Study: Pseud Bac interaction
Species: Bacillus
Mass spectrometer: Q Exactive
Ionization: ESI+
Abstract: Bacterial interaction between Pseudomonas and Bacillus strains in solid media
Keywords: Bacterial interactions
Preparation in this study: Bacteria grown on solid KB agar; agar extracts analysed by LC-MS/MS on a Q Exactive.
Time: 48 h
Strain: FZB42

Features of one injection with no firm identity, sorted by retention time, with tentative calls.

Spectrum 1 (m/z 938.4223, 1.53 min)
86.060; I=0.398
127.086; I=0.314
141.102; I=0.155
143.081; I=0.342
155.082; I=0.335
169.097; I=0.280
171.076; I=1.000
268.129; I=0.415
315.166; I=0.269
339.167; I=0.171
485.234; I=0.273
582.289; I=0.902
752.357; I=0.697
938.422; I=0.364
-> Best ion formula, uncertain: C39H60N11O16+.
Peak formulas, by exact mass: 86.060 C4H8NO+; 127.086 C6H11N2O+; 141.102 C7H13N2O+; 143.081 C6H11N2O2+; 155.082 C7H11N2O2+; 169.097 C8H13N2O2+; 171.076 C7H11N2O3+; 268.129 C12H18N3O4+; 315.166 C13H23N4O5+; 938.422 C39H60N11O16+ precursor

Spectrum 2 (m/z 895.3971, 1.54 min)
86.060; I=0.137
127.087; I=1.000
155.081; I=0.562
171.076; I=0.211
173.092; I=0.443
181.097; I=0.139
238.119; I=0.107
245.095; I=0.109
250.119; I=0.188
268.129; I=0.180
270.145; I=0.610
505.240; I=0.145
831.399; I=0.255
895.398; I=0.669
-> [M+H]+ of C38H58N10O13S; a weak lead is CSCCC(NC(=O)C1CCCN1C(=O)CNC(=O)C1CC(O)CN1C(=O)C1CCCN1C(=O)CNC(=O)C1CC(O)CN1C(=O)C1CCCN1C(=O)CN)C(=O)NCC(=O)O or something close to it.
Peak formulas, by exact mass: 86.060 C4H8NO+; 127.087 C6H11N2O+; 155.081 C7H11N2O2+; 171.076 C7H11N2O3+; 173.092 C7H13N2O3+; 831.399 C37H55N10O12+ (loss of CH4OS); 895.398 C38H59N10O13S+ precursor

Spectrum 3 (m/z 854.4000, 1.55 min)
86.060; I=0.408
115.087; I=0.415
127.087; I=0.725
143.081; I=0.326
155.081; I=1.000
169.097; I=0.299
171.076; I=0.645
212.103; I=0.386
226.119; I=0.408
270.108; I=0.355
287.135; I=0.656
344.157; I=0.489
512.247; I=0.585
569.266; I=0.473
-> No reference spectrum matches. No confident formula. Small ions: 171.076 C7H11N2O3+, 169.097 C8H13N2O2+, 155.081 C7H11N2O2+, 143.081 C6H11N2O2+, 127.087 C6H11N2O+, 115.087 C5H11N2O+, 86.060 C4H8NO+.

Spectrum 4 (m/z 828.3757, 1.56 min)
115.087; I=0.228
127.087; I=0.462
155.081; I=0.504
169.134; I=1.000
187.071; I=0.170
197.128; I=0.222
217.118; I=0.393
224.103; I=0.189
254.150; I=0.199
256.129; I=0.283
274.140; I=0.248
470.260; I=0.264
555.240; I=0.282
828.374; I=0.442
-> Best ion formula, uncertain: C34H54N9O15+.
Peak formulas, by exact mass: 115.087 C5H11N2O+; 127.087 C6H11N2O+; 155.081 C7H11N2O2+; 169.134 C9H17N2O+; 187.071 C7H11N2O4+; 197.128 C10H17N2O2+; 217.118 C9H17N2O4+; 224.103 C10H14N3O3+; 254.150 C12H20N3O3+; 256.129 C11H18N3O4+; 274.140 C11H20N3O5+; 828.374 C34H54N9O15+ precursor

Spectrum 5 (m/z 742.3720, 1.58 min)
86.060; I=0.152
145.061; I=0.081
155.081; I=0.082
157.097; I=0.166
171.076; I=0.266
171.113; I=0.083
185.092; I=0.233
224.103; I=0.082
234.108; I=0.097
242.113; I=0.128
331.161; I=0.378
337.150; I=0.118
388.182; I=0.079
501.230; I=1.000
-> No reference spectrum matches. No confident formula. Small ions: 171.113 C8H15N2O2+, 171.076 C7H11N2O3+, 157.097 C7H13N2O2+, 155.081 C7H11N2O2+, 145.061 C5H9N2O3+, 86.060 C4H8NO+.

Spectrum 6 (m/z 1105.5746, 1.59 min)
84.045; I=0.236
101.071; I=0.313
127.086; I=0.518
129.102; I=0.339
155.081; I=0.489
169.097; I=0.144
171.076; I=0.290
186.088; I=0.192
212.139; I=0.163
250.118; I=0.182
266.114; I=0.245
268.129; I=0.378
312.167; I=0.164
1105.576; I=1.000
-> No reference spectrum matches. No confident formula. Small ions: 171.076 C7H11N2O3+, 155.081 C7H11N2O2+, 129.102 C6H13N2O+, 127.086 C6H11N2O+, 101.071 C4H9N2O+, 84.045 C4H6NO+.

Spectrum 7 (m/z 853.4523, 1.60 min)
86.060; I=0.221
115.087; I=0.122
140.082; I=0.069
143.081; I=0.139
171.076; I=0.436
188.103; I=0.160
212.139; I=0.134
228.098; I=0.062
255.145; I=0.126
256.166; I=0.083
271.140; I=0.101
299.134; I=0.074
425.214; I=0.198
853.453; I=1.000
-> Best ion formula, uncertain: C36H61N12O12+.
Peak formulas, by exact mass: 86.060 C4H8NO+; 115.087 C5H11N2O+; 140.082 C6H10N3O+; 143.081 C6H11N2O2+; 171.076 C7H11N2O3+; 188.103 C7H14N3O3+; 212.139 C10H18N3O2+; 228.098 C9H14N3O4+; 255.145 C11H19N4O3+; 256.166 C12H22N3O3+; 271.140 C11H19N4O4+; 853.453 C36H61N12O12+ precursor

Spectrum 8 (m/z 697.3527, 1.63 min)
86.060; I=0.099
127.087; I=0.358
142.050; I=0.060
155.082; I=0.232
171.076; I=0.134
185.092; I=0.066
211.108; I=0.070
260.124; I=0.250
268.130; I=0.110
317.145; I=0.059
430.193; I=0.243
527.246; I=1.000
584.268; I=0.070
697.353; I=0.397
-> C30H49N8O11+; most likely C30H48N8O11 as [M+H]+. No structure assigned. Likely class: Polypeptides.
Peak formulas, by exact mass: 86.060 C4H8NO+; 127.087 C6H11N2O+; 142.050 C6H8NO3+; 155.082 C7H11N2O2+; 171.076 C7H11N2O3+; 185.092 C8H13N2O3+; 211.108 C10H15N2O3+; 260.124 C10H18N3O5+; 430.193 C17H28N5O8+; 527.246 C22H35N6O9+; 584.268 C24H38N7O10+; 697.353 C30H49N8O11+ precursor

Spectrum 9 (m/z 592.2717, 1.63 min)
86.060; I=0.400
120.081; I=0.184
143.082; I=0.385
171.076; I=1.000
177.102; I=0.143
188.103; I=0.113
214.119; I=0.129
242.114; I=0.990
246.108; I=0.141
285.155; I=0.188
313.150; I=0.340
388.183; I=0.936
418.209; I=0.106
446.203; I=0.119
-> C26H38N7O9+; most likely C26H37N7O9 as [M+H]+. No structure assigned.
Possible structures for C26H37N7O9 [M+H]+ (probability): CC(NC(=O)CNC(=O)C1CC(O)CN1C(=O)C(Cc1ccccc1)NC(=O)CN)C(=O)NC(C)C(=O)NCC(=O)O (in silico), p=0.15; none of these, p=0.85
Peak formulas, by exact mass: 86.060 C4H8NO+; 120.081 C8H10N+; 143.082 C6H11N2O2+; 171.076 C7H11N2O3+; 177.102 C10H13N2O+; 188.103 C7H14N3O3+; 214.119 C9H16N3O3+; 242.114 C10H16N3O4+; 246.108 C9H16N3O5+; 388.183 C15H26N5O7+; 446.203 C21H28N5O6+

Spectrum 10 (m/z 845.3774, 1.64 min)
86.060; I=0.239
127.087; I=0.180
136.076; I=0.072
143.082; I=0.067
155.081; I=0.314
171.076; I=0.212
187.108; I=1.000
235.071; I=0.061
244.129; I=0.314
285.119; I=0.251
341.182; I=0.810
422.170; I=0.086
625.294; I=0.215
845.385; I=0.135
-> C37H53N10O13+; most likely C37H52N10O13 as [M+H]+. No structure assigned.
Possible structures for C37H52N10O13 [M+H]+ (probability): CC(NC(=O)C1CCCN1C(=O)CNC(=O)C1CCCN1C(=O)C(CC(N)=O)NC(=O)CNC(=O)C1CC(O)CN1C(=O)C(Cc1ccc(O)cc1)NC(=O)CN)C(=O)O (in silico), p=0.10; none of these, p=0.90
Peak formulas, by exact mass: 86.060 C4H8NO+; 127.087 C6H11N2O+; 136.076 C8H10NO+; 143.082 C6H11N2O2+; 155.081 C7H11N2O2+; 171.076 C7H11N2O3+; 187.108 C8H15N2O3+; 235.071 C11H11N2O4+; 244.129 C10H18N3O4+; 422.170 C23H24N3O5+; 625.294 C26H41N8O10+; 845.385 C37H53N10O13+ precursor

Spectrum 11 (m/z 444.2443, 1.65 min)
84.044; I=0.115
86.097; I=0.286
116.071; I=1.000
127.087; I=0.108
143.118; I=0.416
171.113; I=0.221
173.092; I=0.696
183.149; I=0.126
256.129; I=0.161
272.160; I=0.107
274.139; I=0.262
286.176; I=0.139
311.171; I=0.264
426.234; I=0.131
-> Best ion formula, uncertain: C19H34N5O7+. The call may need more than this one scan.
Peak formulas, by exact mass: 84.044 C4H6NO+; 86.097 C5H12N+; 116.071 C5H10NO2+; 127.087 C6H11N2O+; 143.118 C7H15N2O+; 171.113 C8H15N2O2+; 173.092 C7H13N2O3+; 183.149 C10H19N2O+; 256.129 C11H18N3O4+; 272.160 C12H22N3O4+; 274.139 C11H20N3O5+; 286.176 C13H24N3O4+; 311.171 C14H23N4O4+; 426.234 C19H32N5O6+ (loss of H2O)

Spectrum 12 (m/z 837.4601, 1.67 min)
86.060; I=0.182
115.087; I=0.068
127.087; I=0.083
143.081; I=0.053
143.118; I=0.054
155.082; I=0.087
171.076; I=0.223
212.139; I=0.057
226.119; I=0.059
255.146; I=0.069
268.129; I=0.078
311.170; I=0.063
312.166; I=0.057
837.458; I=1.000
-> C36H61N12O11+; most likely C36H60N12O11 as [M+H]+. No structure assigned.
Peak formulas, by exact mass: 86.060 C4H8NO+; 115.087 C5H11N2O+; 127.087 C6H11N2O+; 143.081 C6H11N2O2+; 143.118 C7H15N2O+; 155.082 C7H11N2O2+; 171.076 C7H11N2O3+; 212.139 C10H18N3O2+; 226.119 C10H16N3O3+; 255.146 C11H19N4O3+; 268.129 C12H18N3O4+; 837.458 C36H61N12O11+ precursor

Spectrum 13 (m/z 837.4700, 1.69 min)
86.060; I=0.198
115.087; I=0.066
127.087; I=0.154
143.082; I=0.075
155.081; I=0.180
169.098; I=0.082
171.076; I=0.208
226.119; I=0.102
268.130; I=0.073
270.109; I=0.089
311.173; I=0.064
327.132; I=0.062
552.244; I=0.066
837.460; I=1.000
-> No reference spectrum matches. No confident formula. Small ions: 171.076 C7H11N2O3+, 169.098 C8H13N2O2+, 155.081 C7H11N2O2+, 143.082 C6H11N2O2+, 127.087 C6H11N2O+, 115.087 C5H11N2O+, 86.060 C4H8NO+.

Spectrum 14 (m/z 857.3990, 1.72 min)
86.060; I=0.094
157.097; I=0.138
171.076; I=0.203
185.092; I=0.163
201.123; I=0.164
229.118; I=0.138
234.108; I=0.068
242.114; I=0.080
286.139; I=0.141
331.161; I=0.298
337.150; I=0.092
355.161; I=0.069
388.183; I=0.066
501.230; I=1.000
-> C35H57N10O15+; most likely C35H56N10O15 as [M+H]+. No structure assigned.
Peak formulas, by exact mass: 86.060 C4H8NO+; 157.097 C7H13N2O2+; 171.076 C7H11N2O3+; 185.092 C8H13N2O3+; 201.123 C9H17N2O3+; 229.118 C10H17N2O4+; 234.108 C8H16N3O5+; 242.114 C10H16N3O4+; 286.139 C12H20N3O5+

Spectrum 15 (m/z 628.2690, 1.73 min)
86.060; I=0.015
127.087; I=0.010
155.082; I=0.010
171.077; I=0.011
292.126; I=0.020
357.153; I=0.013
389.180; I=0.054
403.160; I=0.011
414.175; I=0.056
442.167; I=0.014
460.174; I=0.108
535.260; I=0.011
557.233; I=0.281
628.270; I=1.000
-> Best ion formula, uncertain: C27H39N7NaO9+.
Possible structures for C27H39N7O9 [M+Na]+ (probability): CC(NC(=O)C1CCCN1C(=O)CNC(=O)C1CCCN1C(=O)C1CCCN1C(=O)CNC(=O)C1CCC(=O)N1)C(=O)O (in silico), p=0.16; none of these, p=0.84
Peak formulas, by exact mass: 86.060 C4H8NO+; 292.126 C12H19N3NaO4+; 557.233 C24H34N6NaO8+ (loss of C3H5NO); 628.270 C27H39N7NaO9+ precursor

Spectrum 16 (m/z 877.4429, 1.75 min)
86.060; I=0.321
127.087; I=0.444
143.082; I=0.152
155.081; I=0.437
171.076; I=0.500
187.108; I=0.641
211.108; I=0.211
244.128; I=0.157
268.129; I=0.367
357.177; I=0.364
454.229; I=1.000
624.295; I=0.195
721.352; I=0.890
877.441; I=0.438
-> Best ion formula, uncertain: C39H61N10O13+.
Peak formulas, by exact mass: 86.060 C4H8NO+; 127.087 C6H11N2O+; 143.082 C6H11N2O2+; 155.081 C7H11N2O2+; 171.076 C7H11N2O3+; 187.108 C8H15N2O3+; 211.108 C10H15N2O3+; 244.128 C8H16N6O3+•; 268.129 C12H18N3O4+; 877.441 C39H61N10O13+ precursor

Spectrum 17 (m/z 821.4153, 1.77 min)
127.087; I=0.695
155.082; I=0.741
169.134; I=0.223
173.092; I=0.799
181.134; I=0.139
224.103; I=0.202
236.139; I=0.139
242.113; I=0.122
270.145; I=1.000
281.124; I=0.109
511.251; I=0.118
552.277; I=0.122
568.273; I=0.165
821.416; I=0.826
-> Best ion formula, uncertain: C36H57N10O12+.
Peak formulas, by exact mass: 127.087 C6H11N2O+; 155.082 C7H11N2O2+; 169.134 C9H17N2O+; 173.092 C7H13N2O3+; 181.134 C10H17N2O+; 224.103 C10H14N3O3+; 236.139 C12H18N3O2+; 242.113 C10H16N3O4+; 270.145 C12H20N3O4+; 568.273 C24H38N7O9+; 821.416 C36H57N10O12+ precursor

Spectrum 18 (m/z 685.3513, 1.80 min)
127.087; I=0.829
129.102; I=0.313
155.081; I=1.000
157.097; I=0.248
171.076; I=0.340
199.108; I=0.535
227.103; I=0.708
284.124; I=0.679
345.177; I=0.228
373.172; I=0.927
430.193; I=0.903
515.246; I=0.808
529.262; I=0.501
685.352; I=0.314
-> Best ion formula, uncertain: C29H49N8O11+.
Peak formulas, by exact mass: 127.087 C6H11N2O+; 129.102 C6H13N2O+; 155.081 C7H11N2O2+; 157.097 C7H13N2O2+; 171.076 C7H11N2O3+; 199.108 C9H15N2O3+; 227.103 C10H15N2O4+; 284.124 C12H18N3O5+; 430.193 C17H28N5O8+; 515.246 C21H35N6O9+; 529.262 C22H37N6O9+; 685.352 C29H49N8O11+ precursor

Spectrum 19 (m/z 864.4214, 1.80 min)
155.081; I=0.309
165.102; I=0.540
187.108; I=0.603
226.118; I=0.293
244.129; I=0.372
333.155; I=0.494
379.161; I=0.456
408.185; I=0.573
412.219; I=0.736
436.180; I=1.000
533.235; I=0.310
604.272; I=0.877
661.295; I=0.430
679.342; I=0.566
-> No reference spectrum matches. No confident formula. Small ions: 165.102 C9H13N2O+, 155.081 C7H11N2O2+.

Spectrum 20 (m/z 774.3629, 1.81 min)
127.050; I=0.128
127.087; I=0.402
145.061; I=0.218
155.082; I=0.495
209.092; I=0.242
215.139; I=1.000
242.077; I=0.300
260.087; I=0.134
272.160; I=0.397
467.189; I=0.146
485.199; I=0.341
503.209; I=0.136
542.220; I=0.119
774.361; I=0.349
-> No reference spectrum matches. No confident formula. Small ions: 155.082 C7H11N2O2+, 145.061 C5H9N2O3+, 127.087 C6H11N2O+, 127.050 C5H7N2O2+.

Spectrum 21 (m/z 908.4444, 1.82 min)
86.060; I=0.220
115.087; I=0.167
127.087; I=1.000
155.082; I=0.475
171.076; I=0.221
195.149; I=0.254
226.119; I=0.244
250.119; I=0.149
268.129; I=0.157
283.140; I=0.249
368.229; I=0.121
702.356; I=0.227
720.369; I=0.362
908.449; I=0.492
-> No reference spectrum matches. No confident formula. Small ions: 171.076 C7H11N2O3+, 155.082 C7H11N2O2+, 127.087 C6H11N2O+, 115.087 C5H11N2O+, 86.060 C4H8NO+.

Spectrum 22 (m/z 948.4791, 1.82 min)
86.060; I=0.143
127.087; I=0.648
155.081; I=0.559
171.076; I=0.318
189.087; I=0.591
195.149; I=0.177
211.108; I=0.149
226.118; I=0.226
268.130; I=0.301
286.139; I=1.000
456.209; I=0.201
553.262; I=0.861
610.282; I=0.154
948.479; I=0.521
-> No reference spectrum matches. No confident formula. Small ions: 171.076 C7H11N2O3+, 155.081 C7H11N2O2+, 127.087 C6H11N2O+, 86.060 C4H8NO+.

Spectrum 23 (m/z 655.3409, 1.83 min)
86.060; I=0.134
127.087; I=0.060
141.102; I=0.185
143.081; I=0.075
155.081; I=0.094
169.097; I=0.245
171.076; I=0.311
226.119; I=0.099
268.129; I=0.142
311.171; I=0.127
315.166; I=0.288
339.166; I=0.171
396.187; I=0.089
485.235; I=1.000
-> C28H47N8O10+; most likely C28H46N8O10 as [M+H]+. No structure assigned.
Peak formulas, by exact mass: 86.060 C4H8NO+; 127.087 C6H11N2O+; 141.102 C7H13N2O+; 143.081 C6H11N2O2+; 155.081 C7H11N2O2+; 169.097 C8H13N2O2+; 171.076 C7H11N2O3+; 226.119 C10H16N3O3+; 268.129 C12H18N3O4+; 485.235 C20H33N6O8+

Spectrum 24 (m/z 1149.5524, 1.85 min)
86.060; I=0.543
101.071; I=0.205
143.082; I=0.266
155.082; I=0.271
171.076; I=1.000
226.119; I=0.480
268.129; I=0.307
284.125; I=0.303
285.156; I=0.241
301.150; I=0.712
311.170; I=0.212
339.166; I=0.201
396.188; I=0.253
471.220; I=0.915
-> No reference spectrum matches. No confident formula. Small ions: 171.076 C7H11N2O3+, 155.082 C7H11N2O2+, 143.082 C6H11N2O2+, 101.071 C4H9N2O+, 86.060 C4H8NO+.

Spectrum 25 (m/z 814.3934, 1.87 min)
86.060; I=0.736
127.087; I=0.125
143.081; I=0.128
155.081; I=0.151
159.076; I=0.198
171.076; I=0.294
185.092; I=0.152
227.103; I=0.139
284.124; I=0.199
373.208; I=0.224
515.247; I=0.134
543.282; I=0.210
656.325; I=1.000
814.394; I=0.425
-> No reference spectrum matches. No confident formula. Small ions: 171.076 C7H11N2O3+, 159.076 C6H11N2O3+, 155.081 C7H11N2O2+, 143.081 C6H11N2O2+, 127.087 C6H11N2O+, 86.060 C4H8NO+.

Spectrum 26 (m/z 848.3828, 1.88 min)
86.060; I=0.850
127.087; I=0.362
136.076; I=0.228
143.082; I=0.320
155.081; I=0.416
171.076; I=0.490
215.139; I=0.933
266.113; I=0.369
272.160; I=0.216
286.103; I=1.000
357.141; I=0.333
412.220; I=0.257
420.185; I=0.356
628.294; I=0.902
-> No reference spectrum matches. No confident formula. Small ions: 171.076 C7H11N2O3+, 155.081 C7H11N2O2+, 143.082 C6H11N2O2+, 136.076 C8H10NO+, 127.087 C6H11N2O+, 86.060 C4H8NO+.

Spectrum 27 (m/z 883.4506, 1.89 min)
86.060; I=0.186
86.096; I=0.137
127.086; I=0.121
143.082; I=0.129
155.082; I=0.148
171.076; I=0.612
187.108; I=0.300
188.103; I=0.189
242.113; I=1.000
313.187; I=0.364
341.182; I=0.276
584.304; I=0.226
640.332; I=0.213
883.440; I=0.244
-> Best ion formula, uncertain: C38H63N10O14+.
Peak formulas, by exact mass: 86.060 C4H8NO+; 86.096 C5H12N+; 127.086 C6H11N2O+; 143.082 C6H11N2O2+; 155.082 C7H11N2O2+; 171.076 C7H11N2O3+; 187.108 C8H15N2O3+; 188.103 C7H14N3O3+; 242.113 C10H16N3O4+

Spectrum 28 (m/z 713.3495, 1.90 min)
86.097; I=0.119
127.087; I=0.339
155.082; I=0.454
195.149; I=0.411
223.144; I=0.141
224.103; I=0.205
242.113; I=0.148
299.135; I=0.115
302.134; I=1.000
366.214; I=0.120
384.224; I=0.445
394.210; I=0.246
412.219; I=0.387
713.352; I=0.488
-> Best ion formula, uncertain: C30H49N8O12+.
Peak formulas, by exact mass: 86.097 C5H12N+; 127.087 C6H11N2O+; 155.082 C7H11N2O2+; 195.149 C11H19N2O+; 223.144 C12H19N2O2+; 224.103 C10H14N3O3+; 242.113 C10H16N3O4+; 302.134 C12H20N3O6+; 366.214 C17H28N5O4+; 412.219 C18H30N5O6+; 713.352 C30H49N8O12+ precursor

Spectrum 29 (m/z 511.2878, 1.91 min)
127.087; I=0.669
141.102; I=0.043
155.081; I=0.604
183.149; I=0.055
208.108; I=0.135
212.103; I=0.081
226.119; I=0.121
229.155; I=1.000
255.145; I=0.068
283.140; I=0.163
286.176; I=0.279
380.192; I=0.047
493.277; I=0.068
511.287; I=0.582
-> C23H39N6O7+; most likely C23H38N6O7 as [M+H]+. No structure assigned.
Peak formulas, by exact mass: 127.087 C6H11N2O+; 141.102 C7H13N2O+; 155.081 C7H11N2O2+; 183.149 C10H19N2O+; 208.108 C10H14N3O2+; 212.103 C9H14N3O3+; 226.119 C10H16N3O3+; 229.155 C11H21N2O3+; 255.145 C11H19N4O3+; 283.140 C12H19N4O4+; 286.176 C13H24N3O4+; 380.192 C17H26N5O5+; 493.277 C23H37N6O6+ (loss of H2O); 511.287 C23H39N6O7+ precursor
